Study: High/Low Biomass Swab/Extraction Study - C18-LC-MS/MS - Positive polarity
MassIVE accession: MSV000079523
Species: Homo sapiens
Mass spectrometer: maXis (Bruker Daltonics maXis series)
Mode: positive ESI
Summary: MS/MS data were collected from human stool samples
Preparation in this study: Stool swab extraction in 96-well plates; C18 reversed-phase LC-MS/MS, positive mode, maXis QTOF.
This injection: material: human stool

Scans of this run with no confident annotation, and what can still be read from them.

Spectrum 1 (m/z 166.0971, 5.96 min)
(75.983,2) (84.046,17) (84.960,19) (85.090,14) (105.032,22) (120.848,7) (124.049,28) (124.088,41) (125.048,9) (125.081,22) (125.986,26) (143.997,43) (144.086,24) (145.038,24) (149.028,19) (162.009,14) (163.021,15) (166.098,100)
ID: Losses from the precursor: C3H6 to 124.049. By mass alone: 84.046 C4H6NO+. Often a marker: 84.046 (glutamate or glutamine fragment); isomers are possible. No confident formula. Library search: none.

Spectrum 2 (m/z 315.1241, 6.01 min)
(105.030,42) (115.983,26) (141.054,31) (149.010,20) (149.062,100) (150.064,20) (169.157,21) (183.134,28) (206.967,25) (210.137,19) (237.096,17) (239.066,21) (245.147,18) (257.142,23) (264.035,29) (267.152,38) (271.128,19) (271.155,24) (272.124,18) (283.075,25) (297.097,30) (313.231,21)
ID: Ion formula probably C18H19O5+. This scan alone may not settle the call. Much of the strong signal is not assigned to this ion.

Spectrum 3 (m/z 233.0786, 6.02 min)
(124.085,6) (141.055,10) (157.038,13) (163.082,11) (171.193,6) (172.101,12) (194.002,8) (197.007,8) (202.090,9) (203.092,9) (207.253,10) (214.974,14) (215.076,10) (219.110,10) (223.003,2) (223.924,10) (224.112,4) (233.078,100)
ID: Ion formula probably C11H14NaO4+. This ion alone may not settle the call.

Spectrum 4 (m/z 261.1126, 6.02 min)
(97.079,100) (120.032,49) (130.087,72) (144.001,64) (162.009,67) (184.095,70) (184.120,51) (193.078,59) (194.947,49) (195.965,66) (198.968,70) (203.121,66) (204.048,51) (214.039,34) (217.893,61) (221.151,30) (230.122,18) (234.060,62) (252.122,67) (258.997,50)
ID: Ion formula probably C13H18NaO4+. This ion alone may not settle the call. Much of the strong signal is not assigned to this ion.

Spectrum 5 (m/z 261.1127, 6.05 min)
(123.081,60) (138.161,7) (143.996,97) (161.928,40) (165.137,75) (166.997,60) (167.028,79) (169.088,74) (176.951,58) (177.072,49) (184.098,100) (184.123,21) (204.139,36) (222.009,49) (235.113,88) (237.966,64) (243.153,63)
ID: Ion formula probably C13H18NaO4+. This ion alone may not settle the call.

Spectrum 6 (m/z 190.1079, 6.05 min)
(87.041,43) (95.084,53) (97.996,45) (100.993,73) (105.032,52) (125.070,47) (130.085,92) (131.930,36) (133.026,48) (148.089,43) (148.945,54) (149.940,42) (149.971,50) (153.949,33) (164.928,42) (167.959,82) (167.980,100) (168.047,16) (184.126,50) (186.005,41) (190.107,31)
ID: Ion formula probably C8H16NO4+. This scan alone may not settle the call. Much of the strong signal is not assigned to this ion.

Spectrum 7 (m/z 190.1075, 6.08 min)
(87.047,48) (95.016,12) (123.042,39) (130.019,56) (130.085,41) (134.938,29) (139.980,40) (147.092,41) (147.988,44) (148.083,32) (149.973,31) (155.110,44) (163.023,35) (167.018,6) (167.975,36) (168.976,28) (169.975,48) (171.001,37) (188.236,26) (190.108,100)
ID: Ion formula probably C8H16NO4+. This scan alone may not settle the call. Much of the strong signal is not assigned to this ion.

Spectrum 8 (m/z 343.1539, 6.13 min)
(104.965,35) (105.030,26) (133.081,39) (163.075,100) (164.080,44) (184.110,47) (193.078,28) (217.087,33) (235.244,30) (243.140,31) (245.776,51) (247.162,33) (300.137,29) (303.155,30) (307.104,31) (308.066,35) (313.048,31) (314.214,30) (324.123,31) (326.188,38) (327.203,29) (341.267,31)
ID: Ion formula probably C20H23O5+. Much of the strong signal is not assigned to this ion.

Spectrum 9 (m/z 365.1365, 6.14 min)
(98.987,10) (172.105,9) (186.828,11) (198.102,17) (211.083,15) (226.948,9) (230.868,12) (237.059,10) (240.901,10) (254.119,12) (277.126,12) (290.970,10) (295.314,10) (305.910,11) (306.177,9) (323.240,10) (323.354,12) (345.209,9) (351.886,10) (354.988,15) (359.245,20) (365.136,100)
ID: Ion formula probably C20H22NaO5+. This ion alone may not settle the call. Much of the strong signal is not assigned to this ion.

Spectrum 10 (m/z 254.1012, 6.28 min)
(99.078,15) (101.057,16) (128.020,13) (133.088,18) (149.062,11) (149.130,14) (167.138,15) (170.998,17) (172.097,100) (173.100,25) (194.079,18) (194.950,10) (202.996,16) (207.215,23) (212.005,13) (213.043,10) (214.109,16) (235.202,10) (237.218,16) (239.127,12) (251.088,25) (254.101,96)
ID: Ion formula probably C10H17NNaO5+. This scan alone may not settle the call.

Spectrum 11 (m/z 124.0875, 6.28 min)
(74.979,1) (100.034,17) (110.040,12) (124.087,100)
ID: Composition C6H10N3+; not identified further. This scan alone may not settle the call.

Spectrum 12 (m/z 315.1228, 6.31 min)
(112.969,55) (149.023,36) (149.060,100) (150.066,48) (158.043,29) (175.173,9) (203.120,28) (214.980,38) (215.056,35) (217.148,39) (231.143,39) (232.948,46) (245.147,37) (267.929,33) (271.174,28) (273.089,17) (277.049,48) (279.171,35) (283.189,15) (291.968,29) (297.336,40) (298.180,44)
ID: Ion formula probably C18H19O5+. This scan alone may not settle the call. Much of the strong signal is not assigned to this ion.

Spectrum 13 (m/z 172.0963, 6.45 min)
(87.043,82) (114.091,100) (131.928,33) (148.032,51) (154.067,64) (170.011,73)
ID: Ion formula probably C8H14NO3+. This scan alone may not settle the call.

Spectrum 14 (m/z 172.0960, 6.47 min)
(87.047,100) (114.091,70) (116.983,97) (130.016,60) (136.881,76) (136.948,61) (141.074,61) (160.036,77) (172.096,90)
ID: Ion formula probably C8H14NO3+. This scan alone may not settle the call. Much of the strong signal is not assigned to this ion.

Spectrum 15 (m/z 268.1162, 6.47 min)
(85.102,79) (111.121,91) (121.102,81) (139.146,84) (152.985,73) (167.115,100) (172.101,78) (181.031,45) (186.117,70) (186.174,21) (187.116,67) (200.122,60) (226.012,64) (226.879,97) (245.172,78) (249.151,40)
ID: By mass alone: 121.102 C9H13+, 85.102 C6H13+. No confident formula. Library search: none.

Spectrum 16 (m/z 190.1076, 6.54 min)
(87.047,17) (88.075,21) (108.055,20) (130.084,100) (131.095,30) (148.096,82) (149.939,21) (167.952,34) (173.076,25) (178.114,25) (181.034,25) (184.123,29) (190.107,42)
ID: Composition C8H16NO4+; not identified further. Much of the strong signal is not assigned to this ion.

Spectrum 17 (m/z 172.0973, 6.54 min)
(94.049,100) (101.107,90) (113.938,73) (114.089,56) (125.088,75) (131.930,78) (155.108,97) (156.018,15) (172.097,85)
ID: Ion formula probably C8H14NO3+. This scan alone may not settle the call.

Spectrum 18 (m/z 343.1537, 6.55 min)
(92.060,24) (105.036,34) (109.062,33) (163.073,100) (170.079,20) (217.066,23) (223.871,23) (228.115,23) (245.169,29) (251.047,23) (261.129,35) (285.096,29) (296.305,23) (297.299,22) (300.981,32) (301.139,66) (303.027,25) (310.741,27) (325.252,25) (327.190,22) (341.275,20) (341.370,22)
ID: Composition C20H23O5+; not identified further. This scan alone may not settle the call. Much of the strong signal is not assigned to this ion.

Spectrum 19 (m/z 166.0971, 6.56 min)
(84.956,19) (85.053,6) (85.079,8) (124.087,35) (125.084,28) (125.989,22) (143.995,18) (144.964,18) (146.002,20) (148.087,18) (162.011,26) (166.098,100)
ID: Losses from the precursor: H2O to 148.087, C2H2O to 124.087. No confident formula. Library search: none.

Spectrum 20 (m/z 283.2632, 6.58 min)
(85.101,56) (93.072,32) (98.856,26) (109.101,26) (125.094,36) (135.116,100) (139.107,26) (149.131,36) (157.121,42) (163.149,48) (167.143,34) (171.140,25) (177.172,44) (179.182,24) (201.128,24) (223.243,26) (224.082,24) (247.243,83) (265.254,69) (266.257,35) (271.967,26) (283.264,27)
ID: Composition C18H35O2+; not identified further. Much of the strong signal is not assigned to this ion.

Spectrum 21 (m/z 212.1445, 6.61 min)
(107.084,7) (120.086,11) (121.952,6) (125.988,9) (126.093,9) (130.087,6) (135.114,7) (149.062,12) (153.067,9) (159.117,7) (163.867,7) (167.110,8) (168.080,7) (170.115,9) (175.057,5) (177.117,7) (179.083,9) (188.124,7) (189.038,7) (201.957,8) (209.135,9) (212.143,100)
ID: Ion formula probably C15H18N+. This scan alone may not settle the call.

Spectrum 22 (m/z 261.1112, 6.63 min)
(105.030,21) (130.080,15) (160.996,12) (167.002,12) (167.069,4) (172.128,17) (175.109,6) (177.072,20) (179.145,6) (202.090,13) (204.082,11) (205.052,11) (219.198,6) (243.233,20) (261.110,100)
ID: Ion formula probably C13H18NaO4+. This ion alone may not settle the call.
